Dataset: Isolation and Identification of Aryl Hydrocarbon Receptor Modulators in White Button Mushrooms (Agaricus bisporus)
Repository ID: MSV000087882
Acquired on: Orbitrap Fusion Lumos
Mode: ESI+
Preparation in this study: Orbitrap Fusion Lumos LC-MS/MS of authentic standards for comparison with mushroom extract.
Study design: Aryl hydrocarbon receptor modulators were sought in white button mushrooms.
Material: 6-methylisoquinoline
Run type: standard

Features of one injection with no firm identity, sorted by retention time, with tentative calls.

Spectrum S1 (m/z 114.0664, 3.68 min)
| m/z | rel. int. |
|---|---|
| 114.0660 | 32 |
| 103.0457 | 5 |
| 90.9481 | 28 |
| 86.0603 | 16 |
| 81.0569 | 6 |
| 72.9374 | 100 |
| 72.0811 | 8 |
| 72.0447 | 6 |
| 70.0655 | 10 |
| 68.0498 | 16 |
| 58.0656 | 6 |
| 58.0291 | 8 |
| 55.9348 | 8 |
Tentative composition C4H8N3O+. A better scan would help confirm this.

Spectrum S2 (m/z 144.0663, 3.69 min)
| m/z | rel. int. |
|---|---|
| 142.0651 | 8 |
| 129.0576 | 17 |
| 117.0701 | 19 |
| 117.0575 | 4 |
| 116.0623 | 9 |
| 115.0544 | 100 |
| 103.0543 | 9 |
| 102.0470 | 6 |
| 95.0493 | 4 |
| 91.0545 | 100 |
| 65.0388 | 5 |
Tentative composition C6H10NO3+.

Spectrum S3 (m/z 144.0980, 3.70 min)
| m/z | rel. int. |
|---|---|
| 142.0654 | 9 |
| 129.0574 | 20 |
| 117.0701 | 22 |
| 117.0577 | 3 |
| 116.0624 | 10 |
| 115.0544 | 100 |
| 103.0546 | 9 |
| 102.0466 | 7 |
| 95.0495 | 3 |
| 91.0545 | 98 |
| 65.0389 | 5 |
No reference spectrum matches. Formula: undetermined.

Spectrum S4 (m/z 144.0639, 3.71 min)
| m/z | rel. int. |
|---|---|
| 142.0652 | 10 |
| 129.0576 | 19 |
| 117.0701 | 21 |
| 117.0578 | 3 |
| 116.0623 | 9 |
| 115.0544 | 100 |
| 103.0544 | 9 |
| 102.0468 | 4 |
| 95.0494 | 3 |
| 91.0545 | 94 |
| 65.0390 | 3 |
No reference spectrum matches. Formula: undetermined.

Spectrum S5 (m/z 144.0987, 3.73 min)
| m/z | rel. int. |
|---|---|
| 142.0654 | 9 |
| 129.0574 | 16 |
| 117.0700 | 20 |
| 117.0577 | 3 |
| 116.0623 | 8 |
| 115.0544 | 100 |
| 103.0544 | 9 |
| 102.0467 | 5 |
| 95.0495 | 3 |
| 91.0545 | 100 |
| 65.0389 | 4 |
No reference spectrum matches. Formula: undetermined.

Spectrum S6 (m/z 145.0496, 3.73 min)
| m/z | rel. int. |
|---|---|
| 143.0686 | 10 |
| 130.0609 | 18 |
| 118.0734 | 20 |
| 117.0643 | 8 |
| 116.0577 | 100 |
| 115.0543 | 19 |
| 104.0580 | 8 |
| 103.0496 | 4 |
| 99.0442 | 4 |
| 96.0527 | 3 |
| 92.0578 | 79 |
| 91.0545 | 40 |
Composition C6H9O4+; not identified further. This ion alone may not settle the call.

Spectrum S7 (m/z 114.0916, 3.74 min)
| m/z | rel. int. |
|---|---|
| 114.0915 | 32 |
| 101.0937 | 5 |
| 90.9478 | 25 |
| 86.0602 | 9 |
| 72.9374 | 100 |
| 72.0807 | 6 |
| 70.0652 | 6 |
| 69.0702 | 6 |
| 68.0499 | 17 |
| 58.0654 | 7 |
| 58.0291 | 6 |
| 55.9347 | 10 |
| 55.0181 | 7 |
Tentative composition C6H12NO+. Some main peaks are unassigned, so the spectrum may be mixed.

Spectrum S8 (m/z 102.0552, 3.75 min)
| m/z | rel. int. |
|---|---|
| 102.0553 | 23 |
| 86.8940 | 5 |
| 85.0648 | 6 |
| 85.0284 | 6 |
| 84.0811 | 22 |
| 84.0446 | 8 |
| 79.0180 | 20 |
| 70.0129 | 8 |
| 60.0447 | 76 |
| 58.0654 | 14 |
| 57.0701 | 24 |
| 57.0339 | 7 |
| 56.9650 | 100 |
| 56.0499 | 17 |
Composition C4H8NO2+; not identified further. Some main peaks are unassigned, so the spectrum may be mixed.

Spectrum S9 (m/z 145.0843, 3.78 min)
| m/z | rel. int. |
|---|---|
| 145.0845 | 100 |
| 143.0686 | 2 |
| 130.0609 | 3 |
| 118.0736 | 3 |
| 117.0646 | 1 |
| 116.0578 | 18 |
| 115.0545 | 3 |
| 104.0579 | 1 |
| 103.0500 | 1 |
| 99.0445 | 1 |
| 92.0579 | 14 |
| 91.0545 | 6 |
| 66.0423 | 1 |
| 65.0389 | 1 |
Composition C10H10N+; not identified further. The selected precursor is its M+1 isotope peak.

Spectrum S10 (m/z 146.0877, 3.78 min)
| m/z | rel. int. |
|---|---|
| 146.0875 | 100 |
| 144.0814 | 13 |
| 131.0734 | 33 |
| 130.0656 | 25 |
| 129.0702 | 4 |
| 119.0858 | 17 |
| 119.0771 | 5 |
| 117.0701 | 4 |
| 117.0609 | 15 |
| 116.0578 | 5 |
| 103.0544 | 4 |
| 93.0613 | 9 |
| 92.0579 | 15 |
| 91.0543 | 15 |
Tentative composition C10H10N+. The selected precursor is its M+2 isotope peak.

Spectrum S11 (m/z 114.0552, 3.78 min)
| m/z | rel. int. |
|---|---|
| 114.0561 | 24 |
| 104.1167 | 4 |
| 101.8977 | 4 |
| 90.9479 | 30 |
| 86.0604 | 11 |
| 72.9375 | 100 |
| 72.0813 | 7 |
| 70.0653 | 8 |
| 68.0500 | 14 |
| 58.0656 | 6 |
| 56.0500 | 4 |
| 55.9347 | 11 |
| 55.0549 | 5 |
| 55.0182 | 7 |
Likely formula C5H7NO2 ([M+H]+, ion C5H8NO2+). Some main peaks are unassigned, so the spectrum may be mixed.

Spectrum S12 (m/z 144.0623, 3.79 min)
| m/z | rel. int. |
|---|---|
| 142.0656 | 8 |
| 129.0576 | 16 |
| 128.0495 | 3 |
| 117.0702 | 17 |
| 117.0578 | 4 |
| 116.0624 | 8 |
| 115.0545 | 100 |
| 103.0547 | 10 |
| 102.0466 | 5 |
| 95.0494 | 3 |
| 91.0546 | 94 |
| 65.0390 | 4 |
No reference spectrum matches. Formula: undetermined.

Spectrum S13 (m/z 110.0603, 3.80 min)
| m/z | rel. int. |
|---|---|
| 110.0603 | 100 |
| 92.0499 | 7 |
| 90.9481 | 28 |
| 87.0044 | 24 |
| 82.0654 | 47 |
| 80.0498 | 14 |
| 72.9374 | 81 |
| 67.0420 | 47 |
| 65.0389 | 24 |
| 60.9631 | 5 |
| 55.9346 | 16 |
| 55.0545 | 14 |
Tentative composition C6H8NO+.

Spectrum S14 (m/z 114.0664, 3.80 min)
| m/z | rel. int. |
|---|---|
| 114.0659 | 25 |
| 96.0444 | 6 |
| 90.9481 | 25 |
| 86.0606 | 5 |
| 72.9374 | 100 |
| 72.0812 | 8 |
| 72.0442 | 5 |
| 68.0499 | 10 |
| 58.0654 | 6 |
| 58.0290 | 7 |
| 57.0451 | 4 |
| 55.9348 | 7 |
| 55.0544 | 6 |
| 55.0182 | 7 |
Tentative composition C4H8N3O+. Some main peaks are unassigned, so the spectrum may be mixed.

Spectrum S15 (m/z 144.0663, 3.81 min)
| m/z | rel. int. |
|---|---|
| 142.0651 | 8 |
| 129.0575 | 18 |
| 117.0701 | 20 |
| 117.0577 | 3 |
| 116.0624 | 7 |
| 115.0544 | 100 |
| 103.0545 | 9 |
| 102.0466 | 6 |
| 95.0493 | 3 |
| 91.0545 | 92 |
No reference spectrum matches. Formula: undetermined. Small ions: 91.0545 C7H7+.

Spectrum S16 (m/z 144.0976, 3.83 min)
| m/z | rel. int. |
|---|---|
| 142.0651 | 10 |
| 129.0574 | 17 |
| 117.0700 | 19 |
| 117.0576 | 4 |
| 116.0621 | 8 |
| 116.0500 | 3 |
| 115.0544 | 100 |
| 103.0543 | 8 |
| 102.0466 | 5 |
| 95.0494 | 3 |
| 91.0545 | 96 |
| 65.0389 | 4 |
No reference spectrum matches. Formula: undetermined.

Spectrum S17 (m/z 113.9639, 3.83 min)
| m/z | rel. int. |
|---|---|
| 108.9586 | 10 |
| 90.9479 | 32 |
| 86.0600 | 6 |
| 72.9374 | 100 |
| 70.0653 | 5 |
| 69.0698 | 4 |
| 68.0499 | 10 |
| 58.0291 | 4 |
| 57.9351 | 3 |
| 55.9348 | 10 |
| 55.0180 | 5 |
Probably not a sample metabolite as such: iron adduct ion, FeC2H4NO+.

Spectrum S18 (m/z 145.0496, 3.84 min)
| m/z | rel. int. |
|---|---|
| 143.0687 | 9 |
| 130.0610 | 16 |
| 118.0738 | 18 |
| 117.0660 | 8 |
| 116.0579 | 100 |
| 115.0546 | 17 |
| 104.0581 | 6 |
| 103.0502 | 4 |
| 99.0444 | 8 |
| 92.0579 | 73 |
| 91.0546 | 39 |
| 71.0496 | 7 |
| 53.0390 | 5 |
Tentative composition C6H9O4+. This ion alone may not settle the call.

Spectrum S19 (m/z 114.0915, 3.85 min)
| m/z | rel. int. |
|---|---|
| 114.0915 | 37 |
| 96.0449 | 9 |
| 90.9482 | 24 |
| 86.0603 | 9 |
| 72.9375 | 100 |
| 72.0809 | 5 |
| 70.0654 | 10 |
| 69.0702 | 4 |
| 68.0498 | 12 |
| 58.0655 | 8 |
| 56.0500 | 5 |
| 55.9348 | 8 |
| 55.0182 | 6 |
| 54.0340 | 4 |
Likely formula C6H11NO ([M+H]+, ion C6H12NO+). Some main peaks are unassigned, so the spectrum may be mixed.

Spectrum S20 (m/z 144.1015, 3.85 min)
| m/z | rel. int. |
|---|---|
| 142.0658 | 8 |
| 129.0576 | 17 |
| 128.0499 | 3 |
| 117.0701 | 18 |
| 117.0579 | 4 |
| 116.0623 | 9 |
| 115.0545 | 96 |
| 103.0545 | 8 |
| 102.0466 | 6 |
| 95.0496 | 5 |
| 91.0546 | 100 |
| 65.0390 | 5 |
Composition C7H14NO2+; not identified further.

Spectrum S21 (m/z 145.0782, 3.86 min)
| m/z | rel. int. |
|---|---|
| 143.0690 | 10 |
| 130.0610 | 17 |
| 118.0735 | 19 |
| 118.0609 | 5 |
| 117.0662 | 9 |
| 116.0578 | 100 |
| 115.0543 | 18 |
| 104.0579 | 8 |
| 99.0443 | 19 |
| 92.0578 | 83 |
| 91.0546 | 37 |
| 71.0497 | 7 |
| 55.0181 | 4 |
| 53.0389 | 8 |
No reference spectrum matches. Formula: undetermined. Small ions: 91.0546 C7H7+, 53.0389 C4H5+.

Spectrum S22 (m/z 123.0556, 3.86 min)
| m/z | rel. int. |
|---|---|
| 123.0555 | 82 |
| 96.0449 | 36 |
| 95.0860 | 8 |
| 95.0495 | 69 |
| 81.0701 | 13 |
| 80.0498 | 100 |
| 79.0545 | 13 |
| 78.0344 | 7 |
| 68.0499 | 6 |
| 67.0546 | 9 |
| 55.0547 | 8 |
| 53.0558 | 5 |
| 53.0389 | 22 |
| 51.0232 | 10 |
[M+H]+ of C6H6N2O, probably Nicotinamide, NC(=O)c1cccnc1. Class: Pyridines and derivatives.
Assigned peaks: m/z 51.0232 C4H3+ (loss of C2H4N2O) | m/z 53.0389 C4H5+ (loss of C2H2N2O) | m/z 55.0547 C4H7+ (loss of C2N2O) | m/z 67.0546 C5H7+ (loss of CN2O) | m/z 68.0499 C4H6N+ (loss of C2HNO) | m/z 78.0344 C5H4N+ (loss of CH3NO) | m/z 80.0498 C5H6N+ (loss of HNCO) | m/z 96.0449 C5H6NO+ (loss of HCN) | m/z 123.0555 C6H7N2O+ precursor
Possible structures for C6H6N2O [M+H]+ (probability): Nicotinamide, NC(=O)c1cccnc1, p=81% | not listed, p=19%

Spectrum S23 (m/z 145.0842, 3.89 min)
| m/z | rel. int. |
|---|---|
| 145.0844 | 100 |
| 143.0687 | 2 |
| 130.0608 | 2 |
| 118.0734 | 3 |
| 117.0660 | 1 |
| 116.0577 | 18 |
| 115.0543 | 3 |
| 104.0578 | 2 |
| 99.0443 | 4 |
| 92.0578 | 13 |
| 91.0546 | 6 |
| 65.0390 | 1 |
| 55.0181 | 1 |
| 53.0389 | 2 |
Composition C10H10N+; not identified further. The selected precursor is its M+1 isotope peak.

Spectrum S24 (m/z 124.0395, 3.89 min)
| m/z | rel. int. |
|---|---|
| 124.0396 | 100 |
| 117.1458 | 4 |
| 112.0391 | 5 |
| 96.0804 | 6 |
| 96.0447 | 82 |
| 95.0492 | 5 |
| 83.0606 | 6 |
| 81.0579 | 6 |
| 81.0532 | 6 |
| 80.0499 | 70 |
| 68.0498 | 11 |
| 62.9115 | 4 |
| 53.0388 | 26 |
[M+H]+ of C6H5NO2, probably nicotinic acid, O=C(O)c1cccnc1.
Assigned peaks: m/z 53.0388 C4H5+ (loss of C2HNO2) | m/z 68.0498 C4H6N+ (loss of C2O2) | m/z 80.0499 C5H6N+ (loss of CO2) | m/z 96.0447 C5H6NO+ (loss of CO) | m/z 124.0396 C6H6NO2+ precursor
Possible structures for C6H5NO2 [M+H]+ (probability): nicotinic acid, O=C(O)c1cccnc1, p=73% | Isonicotinic acid, O=C(O)c1ccncc1, p=7% | 1,4-dihydrofuro[3,4-b]pyrrol-6-one, O=C1OCc2cc[nH]c21, p=3% | not listed, p=17%

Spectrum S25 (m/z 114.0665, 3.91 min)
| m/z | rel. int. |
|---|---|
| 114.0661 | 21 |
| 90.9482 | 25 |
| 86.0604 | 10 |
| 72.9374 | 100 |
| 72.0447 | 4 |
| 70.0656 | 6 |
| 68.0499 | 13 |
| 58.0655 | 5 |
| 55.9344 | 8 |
Tentative composition C4H8N3O+. Some main peaks are unassigned, so the spectrum may be mixed.

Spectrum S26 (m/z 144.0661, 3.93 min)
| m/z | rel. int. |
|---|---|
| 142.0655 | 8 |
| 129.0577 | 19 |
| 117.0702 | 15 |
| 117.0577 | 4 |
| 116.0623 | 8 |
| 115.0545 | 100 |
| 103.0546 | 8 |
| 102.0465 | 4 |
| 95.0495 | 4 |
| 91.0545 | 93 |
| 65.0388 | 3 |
Tentative composition C6H10NO3+.

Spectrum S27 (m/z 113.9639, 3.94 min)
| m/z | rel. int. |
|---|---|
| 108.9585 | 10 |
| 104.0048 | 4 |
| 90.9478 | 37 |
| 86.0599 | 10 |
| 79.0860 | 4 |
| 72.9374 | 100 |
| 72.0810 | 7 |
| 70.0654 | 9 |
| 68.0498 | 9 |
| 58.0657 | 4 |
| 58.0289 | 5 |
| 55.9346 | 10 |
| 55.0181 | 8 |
Probably not a sample metabolite as such: iron adduct ion, FeC2H4NO+.

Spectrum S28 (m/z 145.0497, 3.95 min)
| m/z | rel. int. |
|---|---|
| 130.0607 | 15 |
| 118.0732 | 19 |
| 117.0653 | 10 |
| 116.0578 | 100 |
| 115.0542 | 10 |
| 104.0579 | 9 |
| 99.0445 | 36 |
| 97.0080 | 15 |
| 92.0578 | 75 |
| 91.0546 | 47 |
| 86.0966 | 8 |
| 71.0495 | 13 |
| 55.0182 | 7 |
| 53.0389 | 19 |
Composition C6H9O4+; not identified further. This ion alone may not settle the call.

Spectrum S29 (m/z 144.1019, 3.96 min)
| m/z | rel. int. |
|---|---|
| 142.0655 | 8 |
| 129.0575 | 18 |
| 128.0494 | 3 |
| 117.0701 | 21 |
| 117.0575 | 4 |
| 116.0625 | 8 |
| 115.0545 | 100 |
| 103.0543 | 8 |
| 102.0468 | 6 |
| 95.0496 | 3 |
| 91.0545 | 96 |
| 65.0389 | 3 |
Composition C7H14NO2+; not identified further.
